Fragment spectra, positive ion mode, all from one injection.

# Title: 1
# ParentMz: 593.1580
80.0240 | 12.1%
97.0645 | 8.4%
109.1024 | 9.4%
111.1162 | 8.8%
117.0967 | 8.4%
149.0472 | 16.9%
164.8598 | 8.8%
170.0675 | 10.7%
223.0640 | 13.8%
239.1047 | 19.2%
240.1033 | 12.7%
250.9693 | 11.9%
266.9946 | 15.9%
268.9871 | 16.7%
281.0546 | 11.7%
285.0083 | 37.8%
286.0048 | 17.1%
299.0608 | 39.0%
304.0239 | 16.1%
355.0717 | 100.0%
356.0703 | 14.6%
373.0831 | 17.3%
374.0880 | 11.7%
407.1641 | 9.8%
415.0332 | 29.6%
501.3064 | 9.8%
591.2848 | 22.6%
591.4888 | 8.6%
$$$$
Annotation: By mass alone: 111.1162 C8H15+, 80.0240 C3H2N3+. Formula: undetermined. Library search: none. Elutes at 11.6 min.

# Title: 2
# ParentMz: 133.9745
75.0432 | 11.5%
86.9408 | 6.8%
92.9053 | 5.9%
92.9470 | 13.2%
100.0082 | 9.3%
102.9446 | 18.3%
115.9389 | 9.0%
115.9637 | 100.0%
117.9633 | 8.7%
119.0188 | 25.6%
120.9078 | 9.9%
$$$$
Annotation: Reads as inorganic or metal-containing ion. Elutes at 11.8 min.

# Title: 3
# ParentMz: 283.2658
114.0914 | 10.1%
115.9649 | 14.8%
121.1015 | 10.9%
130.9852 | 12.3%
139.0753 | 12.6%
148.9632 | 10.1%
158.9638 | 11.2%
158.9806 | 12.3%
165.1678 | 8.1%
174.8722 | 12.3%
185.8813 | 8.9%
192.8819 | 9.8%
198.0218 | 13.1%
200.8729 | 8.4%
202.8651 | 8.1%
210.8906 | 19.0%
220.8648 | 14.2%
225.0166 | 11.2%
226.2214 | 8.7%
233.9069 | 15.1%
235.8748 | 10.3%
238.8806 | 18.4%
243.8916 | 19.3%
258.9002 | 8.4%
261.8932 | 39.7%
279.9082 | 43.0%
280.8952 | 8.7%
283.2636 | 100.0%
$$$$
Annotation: Formula: undetermined. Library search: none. Elutes at 12.1 min.

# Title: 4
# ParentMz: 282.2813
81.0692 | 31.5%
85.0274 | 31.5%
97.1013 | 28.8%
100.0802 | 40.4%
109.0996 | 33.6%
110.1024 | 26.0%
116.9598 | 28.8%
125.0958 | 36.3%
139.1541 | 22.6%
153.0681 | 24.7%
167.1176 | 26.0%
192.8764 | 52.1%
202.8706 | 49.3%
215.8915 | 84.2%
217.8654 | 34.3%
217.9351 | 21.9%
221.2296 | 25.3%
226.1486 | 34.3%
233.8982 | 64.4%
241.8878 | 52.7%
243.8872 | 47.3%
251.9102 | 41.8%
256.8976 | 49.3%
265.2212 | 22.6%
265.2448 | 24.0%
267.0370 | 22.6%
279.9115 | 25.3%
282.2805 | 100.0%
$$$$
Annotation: By mass alone: 81.0692 C6H9+. Formula: undetermined. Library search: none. Elutes at 12.1 min.

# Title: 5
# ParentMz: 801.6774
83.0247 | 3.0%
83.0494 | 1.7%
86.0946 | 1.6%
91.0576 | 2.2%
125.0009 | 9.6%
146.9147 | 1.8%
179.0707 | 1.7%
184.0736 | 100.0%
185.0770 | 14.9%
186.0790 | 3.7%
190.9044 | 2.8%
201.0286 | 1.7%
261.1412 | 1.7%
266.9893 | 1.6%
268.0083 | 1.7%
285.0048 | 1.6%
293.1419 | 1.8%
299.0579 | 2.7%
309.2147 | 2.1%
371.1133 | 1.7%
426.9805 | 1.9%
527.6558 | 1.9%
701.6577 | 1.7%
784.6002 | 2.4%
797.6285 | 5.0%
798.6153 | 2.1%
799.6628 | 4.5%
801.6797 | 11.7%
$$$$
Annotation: Ion formula probably C46H92N2O6P+. The selected precursor is its M+2 isotope peak. Elutes at 12.3 min.

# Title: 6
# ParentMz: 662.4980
111.1183 | 5.1%
115.0772 | 5.3%
121.1084 | 4.8%
132.9889 | 4.9%
136.0611 | 100.0% <C5H6N5+>
137.0621 | 4.9%
149.1236 | 3.6%
151.0744 | 4.3% <C9H11O2+>
167.1082 | 4.6%
171.0116 | 5.4%
171.1185 | 4.8%
184.8808 | 4.8%
233.1378 | 4.4%
243.2349 | 5.5%
285.1764 | 5.9%
288.7807 | 4.0%
319.1459 | 4.0%
352.8652 | 3.8%
360.0439 | 3.8%
381.2001 | 4.0%
447.4028 | 5.3%
501.8674 | 3.9%
508.9406 | 4.5%
512.2493 | 4.0%
521.3939 | 4.8%
622.0198 | 4.0%
660.4528 | 6.6%
662.5013 | 78.0% <C40H64N5O3+ precursor>
$$$$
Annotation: Ion formula probably C40H64N5O3+. A better scan would help confirm this. Elutes at 13.1 min.
Structure candidates for C40H63N5O3 [M+H]+, most likely first: adenosylhopane, CC(CCC1OC(n2cnc3c(N)ncnc32)C(O)C1O)C1CCC2(C)C1CCC1(C)C2CCC2C3(C)CCCC(C)(C)C3CCC21C 24%; CC(CCC1OC(n2cnc3c(N)ncnc32)C(O)C1O)C1CC2CCC3(C)C(CCC4C5(C)CCCC(C)(C)C5CCC43C)C2(C)C1 13%; not listed 63%

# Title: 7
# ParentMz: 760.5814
86.0972 | 5.5% <C5H12N+>
124.9995 | 9.0% <C2H6O4P+>
137.1351 | 3.0%
181.0808 | 3.0%
184.0750 | 100.0% <C12H10NO+>
185.0802 | 11.0%
196.0887 | 3.0%
213.1078 | 3.7%
234.9739 | 3.6%
239.0921 | 2.9%
249.1844 | 3.0%
299.0653 | 2.9%
324.9590 | 3.5%
370.9150 | 2.8%
371.1565 | 4.9%
381.1517 | 3.2%
389.9480 | 4.7%
408.3239 | 2.8%
423.1588 | 4.0%
435.1433 | 3.8%
460.9898 | 3.7%
469.9669 | 3.8%
493.2029 | 2.9%
648.3774 | 5.1%
693.9842 | 4.2%
722.0330 | 3.6%
758.5608 | 15.5%
760.5874 | 23.1% <C42H83NO8P+ precursor>
$$$$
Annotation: Probably PC 34:1, C42H82NO8P, as [M+H]+. Elutes at 13.3 min.

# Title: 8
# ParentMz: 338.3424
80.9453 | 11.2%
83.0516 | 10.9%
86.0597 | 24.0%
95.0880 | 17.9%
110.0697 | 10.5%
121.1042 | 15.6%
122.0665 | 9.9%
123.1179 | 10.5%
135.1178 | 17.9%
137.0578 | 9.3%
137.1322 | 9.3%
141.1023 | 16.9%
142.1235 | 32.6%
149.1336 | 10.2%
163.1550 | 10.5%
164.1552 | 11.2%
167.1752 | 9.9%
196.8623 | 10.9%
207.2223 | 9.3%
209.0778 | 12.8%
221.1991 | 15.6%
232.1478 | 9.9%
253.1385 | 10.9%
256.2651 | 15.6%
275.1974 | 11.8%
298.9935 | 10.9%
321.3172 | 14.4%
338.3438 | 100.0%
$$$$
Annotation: Ion formula probably C22H44NO+. Elutes at 13.9 min.

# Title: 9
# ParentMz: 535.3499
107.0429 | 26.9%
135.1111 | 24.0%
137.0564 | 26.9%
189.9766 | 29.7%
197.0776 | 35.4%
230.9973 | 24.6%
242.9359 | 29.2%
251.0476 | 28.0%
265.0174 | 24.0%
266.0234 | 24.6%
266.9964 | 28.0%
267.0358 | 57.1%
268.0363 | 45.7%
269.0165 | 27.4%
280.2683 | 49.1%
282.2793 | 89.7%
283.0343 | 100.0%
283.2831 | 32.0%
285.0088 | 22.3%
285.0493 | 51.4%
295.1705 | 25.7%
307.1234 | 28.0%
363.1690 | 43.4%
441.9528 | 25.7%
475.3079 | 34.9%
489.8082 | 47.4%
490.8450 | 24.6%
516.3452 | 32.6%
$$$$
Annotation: Candidate ion formulas, none certain: C26H52N2O7P+ 0.11. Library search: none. Elutes at 14.1 min.

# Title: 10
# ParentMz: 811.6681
80.9468 | 9.4%
86.0955 | 6.4% <C5H12N+>
125.0014 | 12.4%
140.9033 | 4.5%
146.9834 | 6.2% <C4H4O4P+>
182.9664 | 2.8%
184.0741 | 100.0% <C5H15NO4P+>
185.0794 | 6.5%
195.1058 | 3.0%
209.0818 | 2.7%
240.8605 | 2.8%
258.8223 | 2.7%
307.1430 | 2.7%
356.0677 | 5.5%
366.3184 | 2.7%
366.8225 | 3.5%
370.7460 | 2.8%
413.2737 | 2.7%
426.7290 | 2.8%
449.1150 | 2.7%
538.8463 | 3.1%
559.5087 | 8.7%
595.9987 | 3.0%
729.9736 | 8.8%
772.0050 | 4.4%
786.5425 | 3.4%
809.5383 | 3.9%
811.6726 | 9.3% <C47H92N2O6P+ precursor>
$$$$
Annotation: Ion C47H92N2O6P+, likely [M+H]+ of C47H91N2O6P; structure open. Elutes at 14.5 min.

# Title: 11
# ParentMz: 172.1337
95.0616 | 4.1%
95.0849 | 23.9% <C7H11+ (loss of C2H7NO2)>
98.0561 | 6.3%
101.0723 | 5.3%
111.0806 | 4.6% <C7H11O+ (loss of C2H7NO)>
113.0972 | 3.4%
114.0907 | 5.0% <C6H12NO+ (loss of C3H6O)>
115.9650 | 4.4%
116.0712 | 22.8% <C5H10NO2+ (loss of C4H8)>
131.0817 | 12.3%
138.9807 | 3.8%
153.9388 | 5.7%
154.1220 | 5.6% <C9H16NO+ (loss of H2O)>
172.1335 | 100.0% <C9H18NO2+ precursor>
$$$$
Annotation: Ion formula probably C9H18NO2+. Elutes at 14.7 min.

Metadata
Instrument: maXis 4G
Run type: blank
Title: Nobel twin study blood plasma
